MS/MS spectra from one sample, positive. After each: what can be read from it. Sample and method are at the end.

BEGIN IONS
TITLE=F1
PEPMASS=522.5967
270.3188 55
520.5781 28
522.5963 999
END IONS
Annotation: Ion formula probably C36H76N+. A better scan would help confirm this. Eluted at 9.6 min.

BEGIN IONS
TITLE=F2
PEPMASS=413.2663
301.1411 136 C16H22NaO4+
410.4722 40
413.2678 999 C24H38NaO4+ precursor
END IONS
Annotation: Tentatively Dioctyl Phthalate, CCCCCCCCOC(=O)c1ccccc1C(=O)OCCCCCCCC or a related isomer (C24H38O4, [M+Na]+). Class: Benzene and substituted derivatives. A better scan would help confirm this. Estimated probability 0.53. Eluted at 10.0 min.
Possible structures for C24H38O4 [M+Na]+ (probability): Dioctyl Phthalate, CCCCCCCCOC(=O)c1ccccc1C(=O)OCCCCCCCC 0.53; Diisooctyl phthalate, CC(C)CCCCCOC(=O)c1ccccc1C(=O)OCCCCCC(C)C 0.07; none of these 0.40

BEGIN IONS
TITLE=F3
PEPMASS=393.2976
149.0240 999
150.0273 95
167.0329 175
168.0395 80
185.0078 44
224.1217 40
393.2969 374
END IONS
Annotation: Likely formula C22H42O4 ([M+Na]+, ion C22H42NaO4+). Eluted at 10.0 min.

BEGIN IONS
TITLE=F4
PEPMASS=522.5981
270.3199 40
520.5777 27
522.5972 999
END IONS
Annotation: Ion formula probably C36H76N+. A better scan would help confirm this. Eluted at 10.1 min.

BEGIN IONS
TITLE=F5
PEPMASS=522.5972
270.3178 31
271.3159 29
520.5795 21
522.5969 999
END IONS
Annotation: Ion formula probably C36H76N+. A better scan would help confirm this. Eluted at 10.1 min.

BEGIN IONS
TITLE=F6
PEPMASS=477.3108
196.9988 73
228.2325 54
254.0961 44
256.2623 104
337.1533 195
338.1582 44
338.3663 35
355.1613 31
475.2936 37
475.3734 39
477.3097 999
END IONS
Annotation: Likely formula C26H47O4P ([M+Na]+, ion C26H47NaO4P+). Eluted at 10.5 min.

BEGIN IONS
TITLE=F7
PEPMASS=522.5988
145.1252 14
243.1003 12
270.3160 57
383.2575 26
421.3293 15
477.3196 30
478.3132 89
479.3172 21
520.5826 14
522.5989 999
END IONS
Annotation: Ion formula probably C36H76N+. Eluted at 10.6 min.

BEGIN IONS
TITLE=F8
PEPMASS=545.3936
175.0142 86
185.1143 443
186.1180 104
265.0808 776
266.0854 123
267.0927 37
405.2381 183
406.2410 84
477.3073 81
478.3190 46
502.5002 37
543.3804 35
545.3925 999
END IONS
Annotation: Formula candidates: C28H59NaO6P+ (82% of fragment height). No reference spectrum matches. Eluted at 10.7 min.

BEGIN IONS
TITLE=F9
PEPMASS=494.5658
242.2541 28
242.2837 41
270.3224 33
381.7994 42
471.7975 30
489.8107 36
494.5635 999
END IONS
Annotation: Ion formula probably C34H72N+. Eluted at 10.7 min.

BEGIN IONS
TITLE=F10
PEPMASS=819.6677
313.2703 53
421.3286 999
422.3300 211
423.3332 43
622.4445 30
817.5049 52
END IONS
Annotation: Ion formula probably C48H92NaO8+. Estimated probability 0.73. Eluted at 10.8 min.

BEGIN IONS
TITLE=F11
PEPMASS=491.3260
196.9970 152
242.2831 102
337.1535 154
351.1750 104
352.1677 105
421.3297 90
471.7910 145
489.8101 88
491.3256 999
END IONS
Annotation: Ion formula probably C27H49NaO4P+. Eluted at 10.8 min.

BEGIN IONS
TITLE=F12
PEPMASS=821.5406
421.3290 6 C26H45O4+
495.2947 14 C27H43O8+
549.3385 7 C31H49O8+
549.4781 6
695.3974 18 C37H59O12+
696.3973 9
821.5405 999 C46H77O12+ precursor
END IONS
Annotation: Ion formula probably C46H77O12+. This ion alone may not settle the call. Estimated probability 0.72. Eluted at 10.9 min.

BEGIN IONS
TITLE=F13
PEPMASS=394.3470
134.0959 119 C9H12N+
135.0994 15
322.2541 50 C23H32N+ (*C(C)(C)c1ccc(Nc2ccc(C(C)(C)CC(C)(C)C)cc2)cc1)
323.2585 31 C23H33N+•
324.2640 29
367.1981 14
394.3466 999 C28H44N+ precursor
END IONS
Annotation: [M+H]+ of C28H43N, probably DODPA, CC(C)(C)CC(C)(C)c1ccc(Nc2ccc(C(C)(C)CC(C)(C)C)cc2)cc1. Estimated probability 0.71. Eluted at 11.0 min.
Possible structures for C28H43N [M+H]+ (probability): DODPA, CC(C)(C)CC(C)(C)c1ccc(Nc2ccc(C(C)(C)CC(C)(C)C)cc2)cc1 0.71; CCCCCC(C)(C)c1ccc(Nc2ccc(C(C)(C)CCCCC)cc2)cc1 0.12; CCC(C)(C)C(C)(C)c1ccc(Nc2ccc(C(C)(C)C(C)(C)CC)cc2)cc1 0.04; none of these 0.13

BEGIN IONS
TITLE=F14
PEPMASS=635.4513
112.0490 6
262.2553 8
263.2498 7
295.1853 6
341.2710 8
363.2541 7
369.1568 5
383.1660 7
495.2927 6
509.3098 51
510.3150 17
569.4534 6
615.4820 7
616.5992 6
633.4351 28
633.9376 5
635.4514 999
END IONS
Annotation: Likely formula C35H64O8 ([M+Na]+, ion C35H64NaO8+). Eluted at 11.0 min.

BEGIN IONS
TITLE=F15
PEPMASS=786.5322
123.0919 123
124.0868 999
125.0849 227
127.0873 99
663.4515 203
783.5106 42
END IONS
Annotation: Low-mass fragments fit 127.0873 C6H11N2O+, 123.0919 C7H11N2+. Formula: undetermined. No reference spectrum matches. Eluted at 11.2 min.

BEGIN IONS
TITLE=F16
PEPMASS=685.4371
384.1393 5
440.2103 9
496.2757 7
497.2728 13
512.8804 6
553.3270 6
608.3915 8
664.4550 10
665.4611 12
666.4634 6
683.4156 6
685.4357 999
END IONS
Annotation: Ion formula probably C42H63NaO4P+. Eluted at 11.2 min.

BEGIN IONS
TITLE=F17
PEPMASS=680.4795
307.1074 29
383.1383 93 C22H24O4P+
439.2027 281 C26H32O4P+
439.2715 21
440.2068 83
441.2073 24
495.2663 651 C30H40O4P+
496.2713 222
497.2701 39
551.3273 264 C34H48O4P+
552.3336 140 C34H49O4P+•
553.3375 43
607.3915 116 C38H56O4P+ (C4H11N lost)
608.3973 96
663.4521 999 C42H64O4P+ (NH3 lost)
663.5787 26
664.4564 406
665.4623 84
677.4744 21
END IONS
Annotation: [M+NH4]+ of C42H63O4P, probably Tris(2,4-di-tert-butylphenyl)phosphate, CC(C)(C)c1ccc(OP(=O)(Oc2ccc(C(C)(C)C)cc2C(C)(C)C)Oc2ccc(C(C)(C)C)cc2C(C)(C)C)c(C(C)(C)C)c1. Class: Organic phosphoric acids and derivatives. Estimated probability 0.78. Eluted at 11.2 min.
Possible structures for C42H63O4P [M+NH4]+ (probability): Tris(2,4-di-tert-butylphenyl)phosphate, CC(C)(C)c1ccc(OP(=O)(Oc2ccc(C(C)(C)C)cc2C(C)(C)C)Oc2ccc(C(C)(C)C)cc2C(C)(C)C)c(C(C)(C)C)c1 0.78; none of these 0.22

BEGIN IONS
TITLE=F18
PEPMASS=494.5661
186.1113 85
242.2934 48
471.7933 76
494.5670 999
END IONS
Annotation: Ion formula probably C34H72N+. Eluted at 11.3 min.

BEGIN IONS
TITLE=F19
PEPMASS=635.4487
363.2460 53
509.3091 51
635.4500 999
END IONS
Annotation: Ion formula C35H64NaO8+; adduct and structure open. A better scan would help confirm this. Eluted at 11.5 min.

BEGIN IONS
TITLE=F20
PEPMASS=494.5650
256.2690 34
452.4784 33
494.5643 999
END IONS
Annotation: Ion formula probably C34H72N+. A better scan would help confirm this. Eluted at 12.3 min.

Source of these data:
Organism: Cyanobacteria
Instrument: maXis
Title: Cyanobacteria Plate 32 33 34
Keywords: cyanobacterial extracts
